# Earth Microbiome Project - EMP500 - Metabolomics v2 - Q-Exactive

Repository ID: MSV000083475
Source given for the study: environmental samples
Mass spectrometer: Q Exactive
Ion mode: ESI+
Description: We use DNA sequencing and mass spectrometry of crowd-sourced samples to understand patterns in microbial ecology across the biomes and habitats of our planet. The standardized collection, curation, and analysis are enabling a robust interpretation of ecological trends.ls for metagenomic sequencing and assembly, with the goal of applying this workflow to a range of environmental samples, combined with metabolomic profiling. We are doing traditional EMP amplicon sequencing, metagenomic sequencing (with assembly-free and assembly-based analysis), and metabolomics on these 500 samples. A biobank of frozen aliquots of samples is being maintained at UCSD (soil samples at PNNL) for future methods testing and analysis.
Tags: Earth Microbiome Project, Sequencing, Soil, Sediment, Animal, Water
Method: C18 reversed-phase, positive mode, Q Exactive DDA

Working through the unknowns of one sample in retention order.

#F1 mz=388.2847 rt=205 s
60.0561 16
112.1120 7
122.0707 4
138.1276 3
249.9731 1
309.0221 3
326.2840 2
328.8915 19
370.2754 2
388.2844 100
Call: Best ion formula, uncertain: C24H38NO3+.
Annotated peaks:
- 112.1120 C7H14N+
- 138.1276 C9H16N+
- 326.2840 C23H36N+ (CH2O3 lost)
- 388.2844 C24H38NO3+ (precursor)

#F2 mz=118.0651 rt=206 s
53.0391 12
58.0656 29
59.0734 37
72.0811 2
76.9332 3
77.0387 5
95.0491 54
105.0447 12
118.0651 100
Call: Ion formula C8H8N+; adduct and structure open.

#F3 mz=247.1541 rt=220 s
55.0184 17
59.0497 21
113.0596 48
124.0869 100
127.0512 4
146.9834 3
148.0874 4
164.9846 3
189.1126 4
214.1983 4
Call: Best ion formula, uncertain: C12H23O5+. Another ion of the same compound would help confirm this.

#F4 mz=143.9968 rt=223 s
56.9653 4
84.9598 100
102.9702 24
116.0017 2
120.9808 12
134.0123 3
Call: Likely calcium adduct ion: CaC4H5N2Na+.

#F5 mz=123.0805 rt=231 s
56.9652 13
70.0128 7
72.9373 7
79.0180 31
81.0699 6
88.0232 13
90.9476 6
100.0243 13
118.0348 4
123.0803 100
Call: Ion C8H11O+, likely [M+H]+ of C8H10O; structure open.

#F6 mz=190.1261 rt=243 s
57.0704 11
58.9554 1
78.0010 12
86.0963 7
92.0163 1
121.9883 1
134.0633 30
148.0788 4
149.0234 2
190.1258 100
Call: Ion C9H20NOS+, likely [M+H]+ of C9H19NOS; structure open.
Annotated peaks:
- 57.0704 C4H9+ (C5H11NOS lost)
- 78.0010 CH4NOS+ (C8H16 lost)
- 86.0963 C5H12N+ (C4H8OS lost)
- 92.0163 C2H6NOS+ (C7H14 lost)
- 134.0633 C5H12NOS+ (C4H8 lost)
- 148.0788 C6H14NOS+ (C3H6 lost)
- 190.1258 C9H20NOS+ (precursor)

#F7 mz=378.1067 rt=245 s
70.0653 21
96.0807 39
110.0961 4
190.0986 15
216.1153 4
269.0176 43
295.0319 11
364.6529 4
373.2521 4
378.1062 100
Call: Fragments with one fitting formula: 110.0961 C7H12N+, 96.0807 C6H10N+, 70.0653 C4H8N+.

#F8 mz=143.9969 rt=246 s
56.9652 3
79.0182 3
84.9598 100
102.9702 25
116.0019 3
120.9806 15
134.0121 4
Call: Likely calcium adduct ion: CaC4H5N2Na+.

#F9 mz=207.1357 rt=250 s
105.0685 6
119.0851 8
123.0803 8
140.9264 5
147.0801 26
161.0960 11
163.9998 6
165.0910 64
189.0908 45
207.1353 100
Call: Fragments with one fitting formula: 147.0801 C10H11O+, 119.0851 C9H11+.

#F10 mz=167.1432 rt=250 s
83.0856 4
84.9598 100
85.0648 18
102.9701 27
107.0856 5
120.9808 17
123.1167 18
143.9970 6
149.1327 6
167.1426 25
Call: Ion formula C11H19O+; adduct and structure open. Much of the strong signal is not assigned to this ion.

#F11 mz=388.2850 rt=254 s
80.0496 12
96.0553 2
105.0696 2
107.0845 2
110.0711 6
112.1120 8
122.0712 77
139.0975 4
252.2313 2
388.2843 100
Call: Fragments with one fitting formula: 139.0975 C6H11N4+, 122.0712 C6H8N3+, 112.1120 C7H14N+, 110.0711 C5H8N3+, 80.0496 C5H6N+.

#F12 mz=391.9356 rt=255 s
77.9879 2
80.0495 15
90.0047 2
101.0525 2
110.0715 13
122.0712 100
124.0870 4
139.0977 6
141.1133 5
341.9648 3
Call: Fragments with one fitting formula: 139.0977 C6H11N4+, 122.0712 C6H8N3+, 110.0715 C5H8N3+, 80.0495 C5H6N+.

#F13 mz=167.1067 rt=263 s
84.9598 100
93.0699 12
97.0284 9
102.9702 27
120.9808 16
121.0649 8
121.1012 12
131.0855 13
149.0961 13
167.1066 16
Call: Ion C10H15O2+, likely [M+H]+ of C10H14O2; structure open. Much of the strong signal is not assigned to this ion.

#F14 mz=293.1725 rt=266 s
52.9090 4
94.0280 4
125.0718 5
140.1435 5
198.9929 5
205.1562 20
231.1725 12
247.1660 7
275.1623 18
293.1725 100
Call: Ion C15H26NaO4+, likely [M+Na]+ of C15H26O4; structure open.
Annotated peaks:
- 205.1562 C12H22NaO+ (C3H4O3 lost)
- 231.1725 C14H24NaO+ (CH2O3 lost)
- 247.1660 C14H24NaO2+ (CH2O2 lost)
- 275.1623 C15H24NaO3+ (H2O lost)
- 293.1725 C15H26NaO4+ (precursor)

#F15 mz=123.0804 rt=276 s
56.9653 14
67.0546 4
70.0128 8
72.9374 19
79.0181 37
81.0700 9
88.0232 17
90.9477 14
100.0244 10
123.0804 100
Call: Ion C8H11O+, likely [M+H]+ of C8H10O; structure open.

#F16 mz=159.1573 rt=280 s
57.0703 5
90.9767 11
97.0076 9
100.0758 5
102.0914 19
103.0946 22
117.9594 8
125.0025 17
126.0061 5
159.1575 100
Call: Neutral losses: C4H8 to 103.0946.

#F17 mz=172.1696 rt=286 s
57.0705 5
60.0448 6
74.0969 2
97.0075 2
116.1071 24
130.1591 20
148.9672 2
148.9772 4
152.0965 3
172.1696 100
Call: [M+H]+ of C10H21NO; best candidate, uncertain: N,N-Dibutylacetamide, CCCCN(CCCC)C(C)=O. Class: Carboxylic acids and derivatives.
Structure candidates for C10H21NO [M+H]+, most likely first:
- N,N-Dibutylacetamide, CCCCN(CCCC)C(C)=O, p=63%
- none of these, p=37%
Annotated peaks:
- 57.0705 C4H9+ (C6H13NO lost)
- 60.0448 C2H6NO+ (C8H16 lost)
- 74.0969 C4H12N+ (C6H10O lost)
- 116.1071 C6H14NO+ (C4H8 lost)
- 130.1591 C8H20N+ (C2H2O lost)
- 172.1696 C10H22NO+ (precursor)

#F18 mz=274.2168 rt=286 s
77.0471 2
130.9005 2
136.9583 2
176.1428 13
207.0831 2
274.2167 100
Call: Ion C18H28NO+, likely [M+H]+ of C18H27NO; structure open.
Annotated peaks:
- 176.1428 C12H18N+ (C6H10O lost)
- 274.2167 C18H28NO+ (precursor)

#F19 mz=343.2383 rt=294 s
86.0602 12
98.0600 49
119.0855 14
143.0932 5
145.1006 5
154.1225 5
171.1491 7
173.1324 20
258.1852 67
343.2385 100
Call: Tentative formulas, best first: C21H31N2O2+ (75% of fragment height). If right, neutral C21H30N2O2, [M+H]+. If C21H31N2O2+: main product ions: 258.1852 C17H24NO+, 173.1324 C13H17+, 171.1491 C9H19N2O+, 154.1225 C9H16NO+, 145.1006 C11H13+, 119.0855 C9H11+, 98.0600 C5H8NO+, 86.0602 C4H8NO+.

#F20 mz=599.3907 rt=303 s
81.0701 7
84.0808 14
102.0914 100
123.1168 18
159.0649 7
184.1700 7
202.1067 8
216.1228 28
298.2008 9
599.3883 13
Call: Fragments with one fitting formula: 159.0649 C7H11O4+, 123.1168 C9H15+, 102.0914 C5H12NO+, 84.0808 C5H10N+, 81.0701 C6H9+. Tentative formulas, best first: C31H55N2O9+ (81% of fragment height).

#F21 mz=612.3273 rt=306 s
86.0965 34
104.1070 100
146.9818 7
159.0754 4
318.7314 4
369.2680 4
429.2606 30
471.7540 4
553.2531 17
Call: Ion C29H52NNaO9P+, likely [M+Na]+ of C29H52NO9P; structure open.
Annotated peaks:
- 86.0965 C5H12N+
- 104.1070 C5H14NO+
- 146.9818 C2H5NaO4P+
- 553.2531 C26H43NaO9P+ (C3H9N lost)

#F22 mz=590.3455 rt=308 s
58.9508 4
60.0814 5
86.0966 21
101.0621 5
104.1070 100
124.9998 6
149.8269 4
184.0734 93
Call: Best ion formula, uncertain: C29H53NO9P+.
Annotated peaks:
- 60.0814 C3H10N+
- 86.0966 C5H12N+
- 104.1070 C5H14NO+
- 124.9998 C2H6O4P+
- 184.0734 C5H15NO4P+

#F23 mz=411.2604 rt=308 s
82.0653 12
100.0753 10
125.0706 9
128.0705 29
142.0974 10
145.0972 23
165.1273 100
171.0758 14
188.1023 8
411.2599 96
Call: Ion C20H35N4O5+, likely [M+H]+ of C20H34N4O5; structure open.
Annotated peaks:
- 82.0653 C5H8N+
- 100.0753 C5H10NO+
- 125.0706 C6H9N2O+
- 128.0705 C6H10NO2+
- 142.0974 C6H12N3O+
- 145.0972 C6H13N2O2+
- 165.1273 C11H17O+
- 171.0758 C7H11N2O3+
- 188.1023 C7H14N3O3+
- 411.2599 C20H35N4O5+ (precursor)

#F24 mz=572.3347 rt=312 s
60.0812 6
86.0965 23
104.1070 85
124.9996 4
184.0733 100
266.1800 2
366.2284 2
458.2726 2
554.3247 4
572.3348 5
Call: Best ion formula, uncertain: C29H51NO8P+.
Annotated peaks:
- 60.0812 C3H10N+
- 86.0965 C5H12N+
- 104.1070 C5H14NO+
- 124.9996 C2H6O4P+
- 184.0733 C5H15NO4P+
- 572.3348 C29H51NO8P+ (precursor)

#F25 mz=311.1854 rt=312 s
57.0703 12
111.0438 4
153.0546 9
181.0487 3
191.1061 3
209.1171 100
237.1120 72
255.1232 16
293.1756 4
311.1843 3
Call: Ion C17H27O5+, likely [M+H]+ of C17H26O5; structure open.
Annotated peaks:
- 57.0703 C4H9+
- 111.0438 C6H7O2+
- 153.0546 C8H9O3+ (C9H18O2 lost)
- 209.1171 C12H17O3+ (C5H10O2 lost)
- 237.1120 C13H17O4+ (C4H10O lost)
- 255.1232 C13H19O5+ (C4H8 lost)
- 293.1756 C17H25O4+ (H2O lost)
- 311.1843 C17H27O5+ (precursor)

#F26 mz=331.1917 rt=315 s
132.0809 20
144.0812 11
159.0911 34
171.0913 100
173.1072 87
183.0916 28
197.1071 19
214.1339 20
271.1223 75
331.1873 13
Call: Ion C21H23N4+, likely [M+H]+ of C21H22N4; structure open.
Structure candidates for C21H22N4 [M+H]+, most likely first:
- Cc1cc(CCNCc2ccc3c(C)cc(N)nc3c2)ccc1C#N, p=11%
- none of these, p=89%
Annotated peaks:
- 132.0809 C9H10N+ (C12H13N3 lost)
- 144.0812 C10H10N+ (C11H13N3 lost)
- 159.0911 C10H11N2+ (C11H12N2 lost)
- 171.0913 C11H11N2+ (C10H12N2 lost)
- 173.1072 C11H13N2+ (C10H10N2 lost)
- 183.0916 C12H11N2+ (C9H12N2 lost)
- 197.1071 C13H13N2+ (C8H10N2 lost)
- 214.1339 C13H16N3+ (C8H7N lost)
- 271.1223 C19H15N2+ (C2H8N2 lost)

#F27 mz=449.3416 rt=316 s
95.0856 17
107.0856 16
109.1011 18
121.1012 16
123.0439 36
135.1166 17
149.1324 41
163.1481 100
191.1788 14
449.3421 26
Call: Best ion formula, uncertain: C31H45O2+. Class: Prenol lipids.
Annotated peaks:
- 95.0856 C7H11+
- 107.0856 C8H11+
- 109.1011 C8H13+
- 121.1012 C9H13+
- 123.0439 C7H7O2+
- 135.1166 C10H15+
- 149.1324 C11H17+
- 163.1481 C12H19+
- 191.1788 C14H23+
- 449.3421 C31H45O2+ (precursor)

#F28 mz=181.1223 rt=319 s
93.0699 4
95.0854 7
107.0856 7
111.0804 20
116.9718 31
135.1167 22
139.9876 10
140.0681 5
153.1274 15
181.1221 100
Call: Ion formula C11H17O2+; adduct and structure open.
Annotated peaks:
- 93.0699 C7H9+ (C4H8O2 lost)
- 95.0854 C7H11+ (C4H6O2 lost)
- 107.0856 C8H11+ (C3H6O2 lost)
- 111.0804 C7H11O+ (C4H6O lost)
- 135.1167 C10H15+ (CH2O2 lost)
- 153.1274 C10H17O+ (CO lost)
- 181.1221 C11H17O2+ (precursor)

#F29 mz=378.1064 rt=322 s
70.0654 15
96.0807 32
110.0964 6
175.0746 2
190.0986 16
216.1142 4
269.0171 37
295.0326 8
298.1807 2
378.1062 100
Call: Tentative formulas, best first: C19H25BrNO2+ (94% of fragment height); C13H21N3O8P+ (85% of fragment height). If right, neutral C19H24BrNO2, [M+H]+. If C19H25BrNO2+: fragments: 298.1807 C19H24NO2+, 295.0326 C14H16BrO2+, 269.0171 C12H14BrO2+, 175.0746 C11H11O2+, 110.0964 C7H12N+, 96.0807 C6H10N+, 70.0654 C4H8N+.

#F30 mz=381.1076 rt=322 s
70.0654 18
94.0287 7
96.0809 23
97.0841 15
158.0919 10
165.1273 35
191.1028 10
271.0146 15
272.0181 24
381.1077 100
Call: Fragments with one fitting formula: 165.1273 C11H17O+, 158.0919 C6H12N3O2+, 96.0809 C6H10N+, 94.0287 C5H4NO+, 70.0654 C4H8N+. Tentative formulas, best first: C12H21N4O8S+ (81% of fragment height); C20H17N2O6+ (62% of fragment height).
